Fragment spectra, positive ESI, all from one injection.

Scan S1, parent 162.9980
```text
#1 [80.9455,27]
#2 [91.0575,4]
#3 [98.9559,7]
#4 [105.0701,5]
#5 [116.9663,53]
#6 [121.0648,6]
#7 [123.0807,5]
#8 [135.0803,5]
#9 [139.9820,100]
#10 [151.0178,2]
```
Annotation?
Reads as inorganic or metal-containing ion. Confidence 0.80. Retention time: 106 s.

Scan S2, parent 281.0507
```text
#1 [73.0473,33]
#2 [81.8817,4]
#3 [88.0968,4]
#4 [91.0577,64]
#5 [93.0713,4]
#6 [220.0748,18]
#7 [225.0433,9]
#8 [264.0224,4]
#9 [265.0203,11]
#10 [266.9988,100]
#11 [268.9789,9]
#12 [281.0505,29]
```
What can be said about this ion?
Reads as siloxane background ion. Confidence 0.95. Retention time: 106 s.

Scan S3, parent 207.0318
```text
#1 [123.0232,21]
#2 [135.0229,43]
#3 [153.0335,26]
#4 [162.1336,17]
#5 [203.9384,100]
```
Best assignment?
Reads as inorganic or metal-containing ion. This scan alone may not settle the call. Confidence 0.78. Retention time: 109 s.

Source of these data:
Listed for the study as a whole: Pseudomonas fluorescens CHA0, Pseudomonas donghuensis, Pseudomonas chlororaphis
Mass spectrometer: Q Exactive HF
Study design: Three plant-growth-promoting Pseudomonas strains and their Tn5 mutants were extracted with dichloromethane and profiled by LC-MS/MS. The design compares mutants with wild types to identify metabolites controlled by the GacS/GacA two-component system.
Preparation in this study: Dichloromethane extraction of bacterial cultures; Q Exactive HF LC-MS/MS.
Extract: dichloromethane
Title: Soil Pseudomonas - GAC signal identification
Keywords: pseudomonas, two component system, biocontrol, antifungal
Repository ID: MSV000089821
